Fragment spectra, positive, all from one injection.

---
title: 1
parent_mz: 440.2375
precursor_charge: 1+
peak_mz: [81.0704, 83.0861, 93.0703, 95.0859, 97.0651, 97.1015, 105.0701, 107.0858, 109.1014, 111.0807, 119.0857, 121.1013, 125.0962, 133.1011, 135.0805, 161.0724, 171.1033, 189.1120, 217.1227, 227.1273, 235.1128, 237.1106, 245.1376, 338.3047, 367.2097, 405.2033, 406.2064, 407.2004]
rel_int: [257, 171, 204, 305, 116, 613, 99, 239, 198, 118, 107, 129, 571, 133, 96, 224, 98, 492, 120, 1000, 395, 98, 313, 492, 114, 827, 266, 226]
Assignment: Fragments with one fitting formula: 135.0805 C9H11O+, 133.1011 C10H13+, 121.1013 C9H13+, 119.0857 C9H11+, 111.0807 C7H11O+, 109.1014 C8H13+, 107.0858 C8H11+, 105.0701 C8H9+, 97.1015 C7H13+, 97.0651 C6H9O+, 95.0859 C7H11+, 93.0703 C7H9+, 83.0861 C6H11+, 81.0704 C6H9+. No confident formula. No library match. It comes off at 300 s.

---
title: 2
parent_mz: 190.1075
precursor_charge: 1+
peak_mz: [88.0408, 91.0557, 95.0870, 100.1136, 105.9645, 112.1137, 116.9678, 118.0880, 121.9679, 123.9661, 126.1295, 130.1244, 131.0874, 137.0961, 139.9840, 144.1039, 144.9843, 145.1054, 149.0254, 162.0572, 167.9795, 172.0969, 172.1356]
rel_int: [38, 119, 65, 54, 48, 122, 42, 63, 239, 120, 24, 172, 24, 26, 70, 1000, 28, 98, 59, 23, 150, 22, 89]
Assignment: The ion is C8H16NO4+. This scan alone may not settle the call. It comes off at 99 s.

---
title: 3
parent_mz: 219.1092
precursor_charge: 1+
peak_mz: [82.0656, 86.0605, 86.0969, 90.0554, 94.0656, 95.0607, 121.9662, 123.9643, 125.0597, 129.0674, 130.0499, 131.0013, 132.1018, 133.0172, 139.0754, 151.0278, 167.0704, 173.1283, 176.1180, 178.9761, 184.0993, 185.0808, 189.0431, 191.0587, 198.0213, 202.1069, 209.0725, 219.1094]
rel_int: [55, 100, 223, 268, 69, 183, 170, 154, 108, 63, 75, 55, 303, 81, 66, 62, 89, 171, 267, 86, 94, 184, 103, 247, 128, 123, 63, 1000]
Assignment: Fragments with one fitting formula: 130.0499 C5H8NO3+, 125.0597 C7H9O2+, 95.0607 C5H7N2+, 94.0656 C6H8N+, 90.0554 C3H8NO2+, 86.0969 C5H12N+, 86.0605 C4H8NO+, 82.0656 C5H8N+. Commonly read as 86.0969 (leucine or isoleucine immonium), though other structures fit. No confident formula. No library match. It comes off at 39 s.

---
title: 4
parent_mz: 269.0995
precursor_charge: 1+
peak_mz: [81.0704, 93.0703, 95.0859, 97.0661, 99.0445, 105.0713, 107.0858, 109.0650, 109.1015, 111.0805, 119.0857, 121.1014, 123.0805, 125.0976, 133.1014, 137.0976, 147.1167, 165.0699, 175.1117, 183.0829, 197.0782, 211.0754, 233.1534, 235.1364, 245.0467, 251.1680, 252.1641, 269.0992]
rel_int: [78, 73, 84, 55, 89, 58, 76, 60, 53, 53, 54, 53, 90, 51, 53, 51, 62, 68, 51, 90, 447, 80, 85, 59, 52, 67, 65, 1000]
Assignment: Tentative composition C11H18NaO6+. Another ion of the same compound would help confirm this. It comes off at 181 s.
Peak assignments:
  81.0704 C6H9+
  93.0703 C7H9+
  95.0859 C7H11+
  99.0445 C5H7O2+
  107.0858 C8H11+
  109.0650 C7H9O+
  109.1015 C8H13+
  111.0805 C7H11O+
  119.0857 C9H11+
  121.1014 C9H13+
  133.1014 C10H13+
  197.0782 C8H14NaO4+ loss of C3H4O2
  269.0992 C11H18NaO6+ precursor

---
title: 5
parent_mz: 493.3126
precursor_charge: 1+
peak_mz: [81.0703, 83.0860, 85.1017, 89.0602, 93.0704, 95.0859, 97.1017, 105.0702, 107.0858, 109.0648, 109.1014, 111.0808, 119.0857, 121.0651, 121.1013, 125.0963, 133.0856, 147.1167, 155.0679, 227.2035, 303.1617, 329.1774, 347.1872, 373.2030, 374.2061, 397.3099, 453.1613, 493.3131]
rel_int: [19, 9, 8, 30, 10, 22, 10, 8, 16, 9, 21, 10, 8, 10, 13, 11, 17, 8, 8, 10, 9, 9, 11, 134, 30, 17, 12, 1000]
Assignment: Tentative composition C26H46NaO7+. Another ion of the same compound would help confirm this. It comes off at 319 s.

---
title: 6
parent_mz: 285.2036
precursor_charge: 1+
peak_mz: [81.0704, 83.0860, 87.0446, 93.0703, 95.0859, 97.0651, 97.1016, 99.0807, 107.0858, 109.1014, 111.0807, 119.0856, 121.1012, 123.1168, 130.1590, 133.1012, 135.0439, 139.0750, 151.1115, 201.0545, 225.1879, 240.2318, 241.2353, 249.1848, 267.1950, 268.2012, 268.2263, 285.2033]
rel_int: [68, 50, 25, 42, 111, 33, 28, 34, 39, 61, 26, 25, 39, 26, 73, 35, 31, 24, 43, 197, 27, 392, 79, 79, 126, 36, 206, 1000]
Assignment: The ion is C14H30NaO4+. Another ion of the same compound would help confirm this. It comes off at 285 s.

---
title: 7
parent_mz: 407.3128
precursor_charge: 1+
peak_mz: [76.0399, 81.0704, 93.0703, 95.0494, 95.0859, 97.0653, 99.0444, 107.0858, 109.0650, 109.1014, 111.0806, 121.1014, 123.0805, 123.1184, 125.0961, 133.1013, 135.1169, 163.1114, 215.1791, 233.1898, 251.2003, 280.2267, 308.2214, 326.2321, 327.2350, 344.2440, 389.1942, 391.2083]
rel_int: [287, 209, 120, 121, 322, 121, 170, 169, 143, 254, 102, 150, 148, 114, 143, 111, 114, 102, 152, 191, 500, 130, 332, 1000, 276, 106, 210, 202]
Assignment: Fragments with one fitting formula: 135.1169 C10H15+, 133.1013 C10H13+, 121.1014 C9H13+, 111.0806 C7H11O+, 109.1014 C8H13+, 109.0650 C7H9O+, 107.0858 C8H11+, 99.0444 C5H7O2+, 97.0653 C6H9O+, 95.0859 C7H11+, 95.0494 C6H7O+, 93.0703 C7H9+, 81.0704 C6H9+, 76.0399 C2H6NO2+. No confident formula. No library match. It comes off at 174 s.

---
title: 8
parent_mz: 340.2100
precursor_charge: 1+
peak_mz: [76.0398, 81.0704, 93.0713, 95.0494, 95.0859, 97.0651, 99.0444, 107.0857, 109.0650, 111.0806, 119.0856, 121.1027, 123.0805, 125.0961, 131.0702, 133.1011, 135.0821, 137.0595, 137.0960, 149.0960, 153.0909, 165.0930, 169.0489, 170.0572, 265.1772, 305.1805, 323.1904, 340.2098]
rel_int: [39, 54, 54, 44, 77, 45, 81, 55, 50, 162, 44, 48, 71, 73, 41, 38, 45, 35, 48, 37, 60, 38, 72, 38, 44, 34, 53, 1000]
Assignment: Tentative composition C16H31NNaO5+. Another ion of the same compound would help confirm this. It comes off at 174 s.
Peak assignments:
  76.0398 C2H6NO2+
  81.0704 C6H9+
  95.0494 C6H7O+
  95.0859 C7H11+
  97.0651 C6H9O+
  99.0444 C5H7O2+
  107.0857 C8H11+
  109.0650 C7H9O+
  111.0806 C7H11O+
  119.0856 C9H11+
  131.0702 C6H11O3+
  133.1011 C10H13+
  137.0595 C8H9O2+
  137.0960 C9H13O+
  149.0960 C10H13O+
  153.0909 C9H13O2+
  169.0489 C8H9O4+
  265.1772 C14H26NaO3+ loss of C2H5NO2
  340.2098 C16H31NNaO5+ precursor

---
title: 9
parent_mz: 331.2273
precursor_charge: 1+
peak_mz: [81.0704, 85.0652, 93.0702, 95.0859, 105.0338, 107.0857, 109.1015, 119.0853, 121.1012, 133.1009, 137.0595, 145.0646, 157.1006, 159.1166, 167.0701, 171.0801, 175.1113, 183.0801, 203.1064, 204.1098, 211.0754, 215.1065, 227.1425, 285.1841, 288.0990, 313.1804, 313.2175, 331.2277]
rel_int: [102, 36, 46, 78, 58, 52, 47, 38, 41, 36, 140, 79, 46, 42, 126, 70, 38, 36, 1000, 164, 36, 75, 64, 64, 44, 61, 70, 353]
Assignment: Likely formula C21H30O3 ([M+H]+, ion C21H31O3+). It comes off at 242 s.
Peak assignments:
  81.0704 C6H9+
  93.0702 C7H9+
  95.0859 C7H11+
  105.0338 C7H5O+
  107.0857 C8H11+
  109.1015 C8H13+
  121.1012 C9H13+
  137.0595 C8H9O2+
  145.0646 C10H9O+
  157.1006 C12H13+
  159.1166 C12H15+
  167.0701 C9H11O3+
  171.0801 C12H11O+
  203.1064 C13H15O2+
  215.1065 C14H15O2+
  227.1425 C16H19O+
  285.1841 C19H25O2+ loss of C2H6O
  313.2175 C21H29O2+ loss of H2O
  331.2277 C21H31O3+ precursor

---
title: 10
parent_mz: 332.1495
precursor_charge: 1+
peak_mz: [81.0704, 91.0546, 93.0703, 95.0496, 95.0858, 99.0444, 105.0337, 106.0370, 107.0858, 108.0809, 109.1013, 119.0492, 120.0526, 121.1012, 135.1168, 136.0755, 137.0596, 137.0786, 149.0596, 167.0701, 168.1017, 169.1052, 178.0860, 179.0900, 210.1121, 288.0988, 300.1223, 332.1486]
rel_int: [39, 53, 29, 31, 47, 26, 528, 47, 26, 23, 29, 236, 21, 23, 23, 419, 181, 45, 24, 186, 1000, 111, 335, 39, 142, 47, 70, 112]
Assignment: [M+H]+ of C18H21NO5; best candidate, uncertain: COC(=O)C1C(OC(=O)c2ccccc2)CC2CCC1N2C(C)=O. It comes off at 227 s.
Ranked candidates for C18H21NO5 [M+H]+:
  COC(=O)C1C(OC(=O)c2ccccc2)CC2CCC1N2C(C)=O 0.57
  other 0.43
Peak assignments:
  91.0546 C7H7+
  95.0858 C7H11+
  105.0337 C7H5O+
  119.0492 C8H7O+
  136.0755 C8H10NO+
  137.0596 C8H9O2+
  167.0701 C9H11O3+
  168.1017 C9H14NO2+
  178.0860 C10H12NO2+
  210.1121 C11H16NO3+
  300.1223 C17H18NO4+ loss of CH4O
  332.1486 C18H22NO5+ precursor

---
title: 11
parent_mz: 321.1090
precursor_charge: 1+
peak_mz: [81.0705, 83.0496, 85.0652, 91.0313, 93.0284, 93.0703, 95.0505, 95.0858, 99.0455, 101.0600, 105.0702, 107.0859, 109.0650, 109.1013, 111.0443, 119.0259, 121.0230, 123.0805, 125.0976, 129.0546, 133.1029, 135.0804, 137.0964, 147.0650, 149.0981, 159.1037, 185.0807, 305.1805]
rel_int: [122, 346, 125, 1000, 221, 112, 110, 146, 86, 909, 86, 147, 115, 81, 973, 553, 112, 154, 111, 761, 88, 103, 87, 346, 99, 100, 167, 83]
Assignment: Candidate ion formulas, none certain: C13H22O7P+ 0.75. If right, neutral C13H21O7P, [M+H]+. If C13H22O7P+: fragments: 185.0807 C9H13O4+, 147.0650 C6H11O4+, 137.0964 C9H13O+, 135.0804 C9H11O+, 129.0546 C6H9O3+, 111.0443 C6H7O2+, 109.1013 C8H13+, 109.0650 C7H9O+, 107.0859 C8H11+, 105.0702 C8H9+, 101.0600 C5H9O2+, 95.0858 C7H11+, 93.0703 C7H9+, 85.0652 C5H9O+, 83.0496 C5H7O+, 81.0705 C6H9+. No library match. It comes off at 209 s.

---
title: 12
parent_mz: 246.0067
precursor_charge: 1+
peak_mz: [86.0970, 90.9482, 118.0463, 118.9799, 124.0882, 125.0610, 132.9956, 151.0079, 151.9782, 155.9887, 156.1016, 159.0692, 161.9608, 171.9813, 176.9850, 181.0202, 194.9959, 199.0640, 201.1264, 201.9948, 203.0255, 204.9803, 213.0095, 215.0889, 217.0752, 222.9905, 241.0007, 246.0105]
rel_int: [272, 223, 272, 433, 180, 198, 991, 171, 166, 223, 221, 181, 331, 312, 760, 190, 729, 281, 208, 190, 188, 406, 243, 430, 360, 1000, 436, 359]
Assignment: No confident formula. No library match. It comes off at 52 s.

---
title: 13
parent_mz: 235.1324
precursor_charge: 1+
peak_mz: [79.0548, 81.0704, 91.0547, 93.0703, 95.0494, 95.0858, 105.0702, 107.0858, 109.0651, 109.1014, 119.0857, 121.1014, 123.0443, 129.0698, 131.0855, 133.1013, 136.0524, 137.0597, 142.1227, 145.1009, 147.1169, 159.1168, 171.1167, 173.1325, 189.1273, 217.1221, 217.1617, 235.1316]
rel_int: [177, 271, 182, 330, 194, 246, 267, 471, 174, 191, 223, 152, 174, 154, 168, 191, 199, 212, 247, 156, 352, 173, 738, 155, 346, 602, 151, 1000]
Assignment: Losses from the precursor: H2O to 217.1221, CH2O2 to 189.1273, CH2O2 + H2O to 171.1167. Fragments with one fitting formula: 173.1325 C13H17+, 171.1167 C13H15+, 159.1168 C12H15+, 147.1169 C11H15+, 145.1009 C11H13+, 142.1227 C8H16NO+, 133.1013 C10H13+, 131.0855 C10H11+, 129.0698 C10H9+, 123.0443 C7H7O2+, 121.1014 C9H13+, 119.0857 C9H11+, 109.1014 C8H13+, 109.0651 C7H9O+, 107.0858 C8H11+, 105.0702 C8H9+, 95.0858 C7H11+, 95.0494 C6H7O+, 93.0703 C7H9+, 91.0547 C7H7+, 81.0704 C6H9+, 79.0548 C6H7+. Commonly read as 91.0547 (benzyl or tropylium), though other structures fit. No confident formula. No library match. It comes off at 207 s.

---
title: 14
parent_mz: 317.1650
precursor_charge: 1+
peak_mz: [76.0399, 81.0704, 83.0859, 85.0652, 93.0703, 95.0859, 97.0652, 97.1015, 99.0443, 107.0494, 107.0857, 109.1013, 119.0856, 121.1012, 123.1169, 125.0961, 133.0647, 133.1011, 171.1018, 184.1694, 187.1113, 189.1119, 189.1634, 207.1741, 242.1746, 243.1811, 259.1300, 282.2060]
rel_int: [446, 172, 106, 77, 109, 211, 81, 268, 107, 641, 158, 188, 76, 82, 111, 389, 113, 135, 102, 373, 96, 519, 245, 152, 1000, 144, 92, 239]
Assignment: Fragments with one fitting formula: 133.1011 C10H13+, 123.1169 C9H15+, 121.1012 C9H13+, 119.0856 C9H11+, 109.1013 C8H13+, 107.0857 C8H11+, 107.0494 C7H7O+, 99.0443 C5H7O2+, 97.1015 C7H13+, 97.0652 C6H9O+, 95.0859 C7H11+, 93.0703 C7H9+, 85.0652 C5H9O+, 83.0859 C6H11+, 81.0704 C6H9+, 76.0399 C2H6NO2+. No confident formula. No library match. It comes off at 192 s.

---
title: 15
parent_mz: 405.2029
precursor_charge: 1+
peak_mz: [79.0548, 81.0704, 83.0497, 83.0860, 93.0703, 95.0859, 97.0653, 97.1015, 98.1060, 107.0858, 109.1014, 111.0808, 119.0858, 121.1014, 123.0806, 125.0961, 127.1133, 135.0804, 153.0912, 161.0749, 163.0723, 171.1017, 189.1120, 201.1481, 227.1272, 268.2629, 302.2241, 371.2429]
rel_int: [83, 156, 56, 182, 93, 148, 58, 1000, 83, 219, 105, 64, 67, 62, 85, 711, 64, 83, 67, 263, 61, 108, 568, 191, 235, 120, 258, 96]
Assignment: Fragments with one fitting formula: 121.1014 C9H13+, 119.0858 C9H11+, 111.0808 C7H11O+, 109.1014 C8H13+, 107.0858 C8H11+, 97.1015 C7H13+, 97.0653 C6H9O+, 95.0859 C7H11+, 93.0703 C7H9+, 83.0860 C6H11+, 83.0497 C5H7O+, 81.0704 C6H9+, 79.0548 C6H7+. Candidate ion formulas, none certain: C24H30NaO4+ 0.14. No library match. It comes off at 300 s.

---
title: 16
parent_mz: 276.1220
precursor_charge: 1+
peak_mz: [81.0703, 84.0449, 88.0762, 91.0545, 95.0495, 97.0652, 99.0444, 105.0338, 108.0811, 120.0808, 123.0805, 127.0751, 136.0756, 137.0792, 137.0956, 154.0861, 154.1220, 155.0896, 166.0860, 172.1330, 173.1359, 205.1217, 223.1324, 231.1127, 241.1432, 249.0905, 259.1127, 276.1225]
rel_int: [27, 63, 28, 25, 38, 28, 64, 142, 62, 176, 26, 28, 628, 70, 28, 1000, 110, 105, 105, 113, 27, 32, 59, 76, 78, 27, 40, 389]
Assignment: Tentative composition C15H18NO4+. It comes off at 133 s.
Ranked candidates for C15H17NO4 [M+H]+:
  3-benzoyloxy-8-azabicyclo[3.2.1]octane-2-carboxylic acid, O=C(OC1CC2CCC(N2)C1C(=O)O)c1ccccc1 0.44
  other 0.56
Peak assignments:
  84.0449 C4H6NO+
  99.0444 C5H7O2+
  105.0338 C7H5O+
  108.0811 C7H10N+
  120.0808 C8H10N+
  136.0756 C8H10NO+
  154.0861 C8H12NO2+
  166.0860 C9H12NO2+
  276.1225 C15H18NO4+ precursor

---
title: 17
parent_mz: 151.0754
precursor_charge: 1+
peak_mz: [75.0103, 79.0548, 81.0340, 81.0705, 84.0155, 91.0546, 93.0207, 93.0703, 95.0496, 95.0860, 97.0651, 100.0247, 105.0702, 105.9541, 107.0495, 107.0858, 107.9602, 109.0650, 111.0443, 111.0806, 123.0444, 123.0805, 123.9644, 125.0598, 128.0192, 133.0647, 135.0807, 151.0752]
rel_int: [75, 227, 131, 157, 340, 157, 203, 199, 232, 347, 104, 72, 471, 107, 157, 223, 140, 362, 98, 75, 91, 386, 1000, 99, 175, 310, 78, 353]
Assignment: The ion is C9H11O2+. This scan alone may not settle the call. It comes off at 68 s.
Peak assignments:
  79.0548 C6H7+ loss of C3H4O2
  81.0340 C5H5O+ loss of C4H6O
  81.0705 C6H9+ loss of C3H2O2
  91.0546 C7H7+ loss of C2H4O2
  93.0703 C7H9+ loss of C2H2O2
  95.0496 C6H7O+ loss of C3H4O
  95.0860 C7H11+ loss of C2O2
  97.0651 C6H9O+ loss of C3H2O
  105.0702 C8H9+ loss of CH2O2
  107.0495 C7H7O+ loss of C2H4O
  107.0858 C8H11+ loss of CO2
  109.0650 C7H9O+ loss of C2H2O
  111.0443 C6H7O2+ loss of C3H4
  123.0444 C7H7O2+ loss of C2H4
  125.0598 C7H9O2+ loss of C2H2
  133.0647 C9H9O+ loss of H2O
  151.0752 C9H11O2+ precursor

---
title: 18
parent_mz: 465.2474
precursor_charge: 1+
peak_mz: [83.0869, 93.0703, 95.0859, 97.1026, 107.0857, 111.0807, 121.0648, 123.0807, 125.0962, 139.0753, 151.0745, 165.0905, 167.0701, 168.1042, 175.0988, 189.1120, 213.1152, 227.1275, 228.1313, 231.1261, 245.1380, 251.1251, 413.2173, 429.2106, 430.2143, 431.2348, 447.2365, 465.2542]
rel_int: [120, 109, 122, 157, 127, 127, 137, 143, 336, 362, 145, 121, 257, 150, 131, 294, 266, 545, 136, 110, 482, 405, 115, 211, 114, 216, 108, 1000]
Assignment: Losses from the precursor: H2O to 447.2365. Fragments with one fitting formula: 121.0648 C8H9O+, 111.0807 C7H11O+, 107.0857 C8H11+, 95.0859 C7H11+, 93.0703 C7H9+. No confident formula. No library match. It comes off at 210 s.

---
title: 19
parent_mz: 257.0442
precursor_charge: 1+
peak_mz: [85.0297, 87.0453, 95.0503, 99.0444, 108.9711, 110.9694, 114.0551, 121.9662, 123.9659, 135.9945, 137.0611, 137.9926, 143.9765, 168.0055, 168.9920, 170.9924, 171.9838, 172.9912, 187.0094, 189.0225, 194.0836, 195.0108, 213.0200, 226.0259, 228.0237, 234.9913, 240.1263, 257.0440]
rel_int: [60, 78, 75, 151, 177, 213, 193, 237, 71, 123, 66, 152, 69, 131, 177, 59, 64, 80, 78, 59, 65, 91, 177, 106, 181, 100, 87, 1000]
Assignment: Fragments with one fitting formula: 114.0551 C5H8NO2+, 99.0444 C5H7O2+. No confident formula. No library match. It comes off at 35 s.

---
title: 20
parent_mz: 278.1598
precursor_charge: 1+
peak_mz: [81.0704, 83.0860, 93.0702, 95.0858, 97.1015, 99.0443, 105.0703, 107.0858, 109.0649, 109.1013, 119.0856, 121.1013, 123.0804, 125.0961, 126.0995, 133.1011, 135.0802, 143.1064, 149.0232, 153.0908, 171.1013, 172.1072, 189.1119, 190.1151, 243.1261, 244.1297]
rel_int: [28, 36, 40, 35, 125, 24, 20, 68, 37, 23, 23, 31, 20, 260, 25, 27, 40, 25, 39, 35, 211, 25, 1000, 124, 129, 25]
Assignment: Likely formula C12H20O6 ([M+NH4]+, ion C12H24NO6+). It comes off at 204 s.
Peak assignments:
  93.0702 C7H9+
  97.1015 C7H13+
  107.0858 C8H11+
  135.0802 C9H11O+
  171.1013 C9H15O3+
  189.1119 C9H17O4+ loss of C3H7NO2

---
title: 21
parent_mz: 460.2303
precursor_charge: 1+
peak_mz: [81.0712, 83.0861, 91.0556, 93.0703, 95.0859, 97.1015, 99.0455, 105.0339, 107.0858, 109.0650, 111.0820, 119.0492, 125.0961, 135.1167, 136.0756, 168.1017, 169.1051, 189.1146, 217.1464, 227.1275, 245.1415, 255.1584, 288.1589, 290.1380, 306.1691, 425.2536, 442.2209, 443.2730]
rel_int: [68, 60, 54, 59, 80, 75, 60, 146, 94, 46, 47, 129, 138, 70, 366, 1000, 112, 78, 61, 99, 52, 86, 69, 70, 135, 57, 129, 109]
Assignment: Losses from the precursor: H2O to 442.2209. Fragments with one fitting formula: 135.1167 C10H15+, 107.0858 C8H11+, 97.1015 C7H13+, 95.0859 C7H11+, 93.0703 C7H9+, 83.0861 C6H11+. Candidate ion formulas, none certain: C25H34NO7+ 0.49; C23H35NNaO7+ 0.21. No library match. It comes off at 274 s.

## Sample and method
Listed for the study as a whole: Homo sapiens, environmental samples
Mass spectrometer: Orbitrap (Q-Exactive)
Study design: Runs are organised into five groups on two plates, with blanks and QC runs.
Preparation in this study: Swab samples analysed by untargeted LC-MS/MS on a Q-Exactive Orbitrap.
Run details: material: swab
